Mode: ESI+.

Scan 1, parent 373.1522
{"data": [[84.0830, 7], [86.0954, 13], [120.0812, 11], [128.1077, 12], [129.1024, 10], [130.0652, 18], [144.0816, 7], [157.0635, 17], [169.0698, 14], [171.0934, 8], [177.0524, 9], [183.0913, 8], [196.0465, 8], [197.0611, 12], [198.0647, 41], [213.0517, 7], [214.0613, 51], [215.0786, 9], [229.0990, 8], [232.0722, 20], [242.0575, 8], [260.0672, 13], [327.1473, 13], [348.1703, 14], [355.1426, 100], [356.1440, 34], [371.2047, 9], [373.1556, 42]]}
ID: Losses from the precursor: H2O to 355.1426, CH2O2 to 327.1473. Candidate ion formulas, none certain: C18H21N4O5+, score 0.56. The first would be C18H20N4O5 as [M+H]+. Assuming C18H21N4O5+: main product ions: 355.1426 C18H19N4O4+, 327.1473 C17H19N4O3+, 260.0672 C12H10N3O4+, 242.0575 C12H8N3O3+, 232.0722 C11H10N3O3+, 229.0990 C13H13N2O2+, 215.0786 C7H11N4O4+, 214.0613 C11H8N3O2+, 213.0517 C8H9N2O5+, 197.0611 C13H9O2+, 183.0913 C12H11N2+, 144.0816 C10H10N+, 130.0652 C9H8N+, 129.1024 C6H13N2O+, 128.1077 C7H14NO+, 120.0812 C8H10N+. Retention time: 3.0 min.

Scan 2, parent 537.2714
{"data": [[84.0433, 8], [86.0967, 49, "C5H12N+"], [100.0848, 8], [117.9343, 6], [120.0807, 100, "C8H10N+"], [157.1220, 6, "C9H17O2+"], [166.0898, 10], [175.9861, 6], [179.1540, 6, "C11H19N2+"], [183.1580, 7], [188.0743, 8], [226.0740, 6], [229.9216, 7], [251.0854, 6, "C20H11+"], [257.9183, 7], [277.1224, 8, "C19H17O2+"], [279.1712, 15, "C15H23N2O3+"], [295.1849, 8], [306.2155, 7], [308.1982, 7, "C16H26N3O3+"], [376.6966, 6], [411.6569, 6], [432.1872, 6], [455.9103, 7], [460.4869, 6], [471.0082, 7], [498.4915, 16], [534.2378, 7]]}
ID: Best ion formula, uncertain: C29H37N4O6+. Retention time: 3.2 min.

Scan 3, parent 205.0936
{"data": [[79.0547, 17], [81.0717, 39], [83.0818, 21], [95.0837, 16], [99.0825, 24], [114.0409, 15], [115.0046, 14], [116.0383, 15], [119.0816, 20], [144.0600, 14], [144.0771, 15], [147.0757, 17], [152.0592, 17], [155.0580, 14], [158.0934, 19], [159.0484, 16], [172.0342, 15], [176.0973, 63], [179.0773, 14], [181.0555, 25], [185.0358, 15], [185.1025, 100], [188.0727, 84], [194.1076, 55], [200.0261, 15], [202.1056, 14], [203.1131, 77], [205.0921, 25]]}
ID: Small ions: 119.0816 C4H11N2O2+, 79.0547 C6H7+. Retention time: 3.3 min.

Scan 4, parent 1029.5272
{"data": [[85.0267, 12], [95.0862, 9, "C7H11+"], [129.0562, 11], [141.0185, 7, "C6H5O4+"], [147.0678, 11], [148.1266, 6], [159.1171, 11, "C12H15+"], [185.1331, 8, "C14H17+"], [189.1628, 7], [191.1516, 8], [194.1633, 9], [217.1963, 19, "C16H25+"], [219.1969, 6, "C12H27O3+"], [229.1927, 14], [243.2097, 11, "C18H27+"], [275.0075, 6], [308.1276, 7], [367.2798, 6], [405.3532, 8, "C30H45+"], [406.3366, 7], [423.3627, 100, "C30H47O+"], [424.3639, 29], [527.3764, 15], [565.2460, 6], [581.3800, 10], [599.3961, 8, "C36H55O7+"], [606.3233, 7], [682.5735, 6]]}
ID: [M+H]+ of C51H80O21; probably 3-(4'O-Malonyl)Rha(1-2)Gal(1-2)GluA-Soyasaponenol B( NMR), CC1OC(OC2C(OC3C(OC4CCC5(C)C(CCC6(C)C5CC=C5C7CC(C)(C)CC(O)C7(C)CCC56C)C4(C)CO)OC(C(=O)O)C(O)C3O)OC(CO)C(O)C2O)C(O)C(O)C1OC(=O)CC(=O)O or a near isomer. Retention time: 3.5 min.
Possible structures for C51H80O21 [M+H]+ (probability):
  30% Pisumsaponin I, CC1OC(OC2C(OC3C(OC4CCC5(C)C(CCC6(C)C5CC=C5C7CC(C)(C)CC(OC(=O)CC(=O)O)C7(C)CCC56C)C4(C)CO)OC(C(=O)O)C(O)C3O)OC(CO)C(O)C2O)C(O)C(O)C1O
  24% 3-(4'O-Malonyl)Rha(1-2)Gal(1-2)GluA-Soyasaponenol B( NMR), CC1OC(OC2C(OC3C(OC4CCC5(C)C(CCC6(C)C5CC=C5C7CC(C)(C)CC(O)C7(C)CCC56C)C4(C)CO)OC(C(=O)O)C(O)C3O)OC(CO)C(O)C2O)C(O)C(O)C1OC(=O)CC(=O)O
  46% not listed

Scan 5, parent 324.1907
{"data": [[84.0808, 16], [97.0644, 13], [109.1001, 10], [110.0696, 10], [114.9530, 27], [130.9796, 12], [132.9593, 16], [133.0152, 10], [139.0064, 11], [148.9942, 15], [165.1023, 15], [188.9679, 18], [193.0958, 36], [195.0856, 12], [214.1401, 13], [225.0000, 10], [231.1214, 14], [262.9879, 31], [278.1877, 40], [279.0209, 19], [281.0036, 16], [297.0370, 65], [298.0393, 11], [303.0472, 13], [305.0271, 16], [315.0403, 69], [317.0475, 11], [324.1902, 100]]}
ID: Small ions: 84.0808 C5H10N+. Possible markers: 84.0808 (lysine or pipecolate immonium). Retention time: 3.7 min.

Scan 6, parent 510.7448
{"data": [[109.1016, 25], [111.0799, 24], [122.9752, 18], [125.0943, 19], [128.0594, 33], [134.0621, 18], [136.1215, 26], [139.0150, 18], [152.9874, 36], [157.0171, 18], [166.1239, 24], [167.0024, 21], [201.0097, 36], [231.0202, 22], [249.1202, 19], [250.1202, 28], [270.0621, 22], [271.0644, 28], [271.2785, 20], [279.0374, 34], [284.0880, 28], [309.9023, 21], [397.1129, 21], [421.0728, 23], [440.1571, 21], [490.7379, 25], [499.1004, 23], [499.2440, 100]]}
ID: Losses from the precursor: HF to 490.7379. Small ions: 166.1239 C10H16NO+, 109.1016 C8H13+. Retention time: 3.9 min.

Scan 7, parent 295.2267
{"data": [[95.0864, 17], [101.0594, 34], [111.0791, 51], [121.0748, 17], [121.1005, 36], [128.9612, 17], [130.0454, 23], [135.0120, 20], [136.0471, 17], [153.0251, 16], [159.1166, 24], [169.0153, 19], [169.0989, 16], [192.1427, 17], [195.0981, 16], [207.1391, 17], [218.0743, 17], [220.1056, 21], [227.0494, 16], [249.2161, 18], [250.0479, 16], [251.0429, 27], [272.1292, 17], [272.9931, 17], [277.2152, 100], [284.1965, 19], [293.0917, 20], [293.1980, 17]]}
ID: Best ion formula, uncertain: C18H31O3+. Much of the strong signal is not assigned to this ion. Retention time: 3.9 min.

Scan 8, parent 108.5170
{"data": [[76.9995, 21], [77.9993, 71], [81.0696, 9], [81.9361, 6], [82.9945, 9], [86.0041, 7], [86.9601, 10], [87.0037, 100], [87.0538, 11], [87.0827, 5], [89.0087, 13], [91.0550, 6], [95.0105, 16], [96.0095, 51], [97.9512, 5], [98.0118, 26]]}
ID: Not annotated. Retention time: 6.7 min.

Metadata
Sample origin: Eggerthella lenta
MS platform: maXis
Study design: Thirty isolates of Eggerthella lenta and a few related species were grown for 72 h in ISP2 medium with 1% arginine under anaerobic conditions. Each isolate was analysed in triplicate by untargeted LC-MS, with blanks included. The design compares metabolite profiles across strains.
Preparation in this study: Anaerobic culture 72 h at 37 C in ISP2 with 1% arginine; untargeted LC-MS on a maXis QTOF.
Method: maXis
Time: 72 h
Setting: anaerobic, 37 C
Strain: 1356FAA
Medium: ISP2 with 1% arginine
Data set: UCSF E lenta cultures of 30 isolates
